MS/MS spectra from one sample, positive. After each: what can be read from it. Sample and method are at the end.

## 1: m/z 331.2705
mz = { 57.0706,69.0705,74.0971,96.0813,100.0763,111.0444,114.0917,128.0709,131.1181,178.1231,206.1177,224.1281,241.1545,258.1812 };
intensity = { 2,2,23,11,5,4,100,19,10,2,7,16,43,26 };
ion = ["","","C4H12N+","C6H10N+","C5H10NO+","","C6H12NO+","C6H10NO2+","C6H15N2O+","","","","","C12H24N3O3+ loss of C4H11N"]
Interpretation: Best ion formula, uncertain: C16H35N4O3+. Another ion of the same compound would help confirm this. Estimated probability 0.78. It comes off at 1.6 min.

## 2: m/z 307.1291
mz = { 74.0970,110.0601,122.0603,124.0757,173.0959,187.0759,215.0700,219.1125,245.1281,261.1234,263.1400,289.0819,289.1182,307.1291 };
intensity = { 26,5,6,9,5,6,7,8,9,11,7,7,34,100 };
ion = ["C4H12N+","C6H8NO+ loss of C9H11NO4","C7H8NO+ loss of C8H11NO4","C7H10NO+ loss of C8H9NO4","C12H13O+ loss of C3H6N2O4","C12H11O2+ loss of C3H8N2O3","C13H11O3+ loss of C2H8N2O2","","","C14H17N2O3+ loss of CH2O2","C14H19N2O3+ loss of CO2","","","precursor"]
Interpretation: Best ion formula, uncertain: C15H19N2O5+. Estimated probability 0.88. It comes off at 1.6 min.

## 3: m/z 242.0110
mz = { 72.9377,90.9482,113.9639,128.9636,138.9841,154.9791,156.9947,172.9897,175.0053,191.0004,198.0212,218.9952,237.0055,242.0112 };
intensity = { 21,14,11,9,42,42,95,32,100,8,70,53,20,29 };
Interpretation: Likely iron adduct ion: FeC8H12NO4+. Estimated probability 0.91. It comes off at 1.8 min.

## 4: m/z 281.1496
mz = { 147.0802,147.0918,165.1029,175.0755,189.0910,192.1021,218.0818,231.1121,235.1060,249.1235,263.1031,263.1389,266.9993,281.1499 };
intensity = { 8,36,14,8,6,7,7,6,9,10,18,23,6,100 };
ion = ["C10H11O+ loss of C4H10N2O3","C9H11N2+ loss of C5H10O4","C9H13N2O+ loss of C5H8O3","C11H11O2+ loss of C3H10N2O2","C12H13O2+ loss of C2H8N2O2","C11H14NO2+ loss of C3H7NO2","C12H12NO3+ loss of C2H9NO","","","C13H17N2O3+ loss of CH4O","","C14H19N2O3+ loss of H2O","","precursor"]
Interpretation: Likely formula C14H20N2O4 ([M+H]+, ion C14H21N2O4+). A better scan would help confirm this. Estimated probability 0.75. It comes off at 1.8 min.

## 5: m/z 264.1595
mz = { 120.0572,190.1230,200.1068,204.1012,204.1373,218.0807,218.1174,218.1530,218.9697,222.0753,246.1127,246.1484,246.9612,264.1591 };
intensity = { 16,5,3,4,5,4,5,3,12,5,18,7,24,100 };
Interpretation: Likely formula C15H21NO3 ([M+H]+, ion C15H22NO3+). It comes off at 1.7 min.

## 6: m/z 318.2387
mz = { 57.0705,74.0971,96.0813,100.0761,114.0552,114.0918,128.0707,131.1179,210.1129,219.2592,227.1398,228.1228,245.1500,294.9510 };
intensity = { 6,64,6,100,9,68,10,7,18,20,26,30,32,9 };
ion = ["C4H9+","C4H12N+","C6H10N+","C5H10NO+","C5H8NO2+","C6H12NO+","C6H10NO2+ loss of C9H22N2O2","C6H15N2O+ loss of C9H17NO3","","","","","C11H21N2O4+ loss of C4H11N",""]
Interpretation: Likely formula C15H28N2O4 ([M+NH4]+, ion C15H32N3O4+). A better scan would help confirm this. Estimated probability 0.81. It comes off at 1.8 min.

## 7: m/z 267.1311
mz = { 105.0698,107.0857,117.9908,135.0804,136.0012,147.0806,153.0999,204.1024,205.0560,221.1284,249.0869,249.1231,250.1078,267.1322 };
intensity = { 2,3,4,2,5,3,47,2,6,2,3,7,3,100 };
ion = ["C8H9+ loss of C3H11N2NaO4","C8H11+ loss of C3H9N2NaO4","","C9H11O+ loss of C2H9N2NaO3","C4H3NNaO3+ loss of C7H17NO","C10H11O+ loss of CH9N2NaO3","C6H14N2NaO+ loss of C5H6O3","","","","","","","precursor"]
Interpretation: Best ion formula, uncertain: C11H20N2NaO4+. Estimated probability 0.70. It comes off at 1.8 min.

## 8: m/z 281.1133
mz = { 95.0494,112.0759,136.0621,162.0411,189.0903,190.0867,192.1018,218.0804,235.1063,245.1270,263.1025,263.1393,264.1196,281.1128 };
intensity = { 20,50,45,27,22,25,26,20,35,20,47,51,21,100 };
ion = ["C6H7O+ loss of C7H10N2O4","C6H10NO+ loss of C7H7NO4","","C5H8NO5+ loss of C8H9N","","C11H12NO2+ loss of C2H5NO3","C11H14NO2+ loss of C2H3NO3","","","","","","","precursor"]
Interpretation: Best ion formula, uncertain: C13H17N2O5+. Estimated probability 0.56. It comes off at 1.8 min.

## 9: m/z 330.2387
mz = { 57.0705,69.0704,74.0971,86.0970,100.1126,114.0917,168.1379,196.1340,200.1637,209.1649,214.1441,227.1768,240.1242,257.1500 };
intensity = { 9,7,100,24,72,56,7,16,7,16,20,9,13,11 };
ion = ["C4H9+","C5H9+","C4H12N+","C5H12N+","C6H14N+","C6H12NO+","C10H18NO+ loss of C6H14N2O3","C11H18NO2+ loss of C5H14N2O2","","C12H21N2O+ loss of C4H11NO3","C11H20NO3+ loss of C5H12N2O","C12H23N2O2+ loss of C4H9NO2","","C12H21N2O4+ loss of C4H11N"]
Interpretation: Best ion formula, uncertain: C16H32N3O4+. Estimated probability 0.67. It comes off at 1.8 min.

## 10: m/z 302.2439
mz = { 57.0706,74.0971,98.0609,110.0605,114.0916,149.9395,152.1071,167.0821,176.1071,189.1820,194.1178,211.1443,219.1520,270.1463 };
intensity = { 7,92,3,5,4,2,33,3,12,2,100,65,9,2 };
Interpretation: Best ion formula, uncertain: C15H32N3O3+. Another ion of the same compound would help confirm this. It comes off at 1.8 min.

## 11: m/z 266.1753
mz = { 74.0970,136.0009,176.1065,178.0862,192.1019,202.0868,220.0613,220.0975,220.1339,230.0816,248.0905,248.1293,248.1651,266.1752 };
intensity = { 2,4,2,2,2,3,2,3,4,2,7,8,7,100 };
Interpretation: Likely formula C15H23NO3 ([M+H]+, ion C15H24NO3+). It comes off at 1.6 min.

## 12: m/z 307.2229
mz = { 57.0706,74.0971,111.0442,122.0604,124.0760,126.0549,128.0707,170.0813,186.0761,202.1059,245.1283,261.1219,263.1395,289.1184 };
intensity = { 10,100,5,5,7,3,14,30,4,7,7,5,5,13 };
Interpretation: Formula candidates: C14H31N2O5+ 0.08. By mass alone: 74.0971 C4H12N+. It comes off at 1.7 min.

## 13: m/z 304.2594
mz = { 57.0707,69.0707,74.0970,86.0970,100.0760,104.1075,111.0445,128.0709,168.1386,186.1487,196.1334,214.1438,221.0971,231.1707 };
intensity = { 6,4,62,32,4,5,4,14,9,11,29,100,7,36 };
ion = ["C4H9+","C5H9+","C4H12N+","C5H12N+","C5H10NO+","C5H14NO+","C6H7O2+ loss of C9H27N3O","C6H10NO2+ loss of C9H24N2O","","C10H20NO2+ loss of C5H14N2O","","","","C11H23N2O3+ loss of C4H11N"]
Interpretation: Best ion formula, uncertain: C15H34N3O3+. A better scan would help confirm this. Estimated probability 0.84. It comes off at 1.7 min.

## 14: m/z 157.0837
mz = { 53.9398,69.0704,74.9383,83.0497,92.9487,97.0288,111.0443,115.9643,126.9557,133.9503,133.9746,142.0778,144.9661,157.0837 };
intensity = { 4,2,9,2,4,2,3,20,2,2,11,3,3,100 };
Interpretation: By mass alone: 111.0443 C6H7O2+, 97.0288 C5H5O2+, 83.0497 C5H7O+. It comes off at 1.7 min.

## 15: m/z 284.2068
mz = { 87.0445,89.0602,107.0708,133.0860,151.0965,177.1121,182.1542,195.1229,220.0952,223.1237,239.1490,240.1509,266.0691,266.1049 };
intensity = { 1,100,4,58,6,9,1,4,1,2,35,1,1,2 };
ion = ["","C4H9O2+ loss of C8H21NO4","","C6H13O3+ loss of C6H17NO3","C6H15O4+ loss of C6H15NO2","","","C8H19O5+ loss of C4H11NO","","","C10H23O6+ loss of C2H7N","","",""]
Interpretation: [M+NH4]+ of C12H26O6; best candidate, uncertain: 3,6,9,12,15-Pentaoxaheptadecan-1-ol, CCOCCOCCOCCOCCOCCO. Class: Organooxygen compounds. Estimated probability 0.55. It comes off at 1.8 min.
Chance of each structure for C12H26O6 [M+NH4]+: 3,6,9,12,15-Pentaoxaheptadecan-1-ol, CCOCCOCCOCCOCCOCCO (55%) | something else (45%)

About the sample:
Source given for the study: environmental samples
Instrument: Q Exactive
Preparation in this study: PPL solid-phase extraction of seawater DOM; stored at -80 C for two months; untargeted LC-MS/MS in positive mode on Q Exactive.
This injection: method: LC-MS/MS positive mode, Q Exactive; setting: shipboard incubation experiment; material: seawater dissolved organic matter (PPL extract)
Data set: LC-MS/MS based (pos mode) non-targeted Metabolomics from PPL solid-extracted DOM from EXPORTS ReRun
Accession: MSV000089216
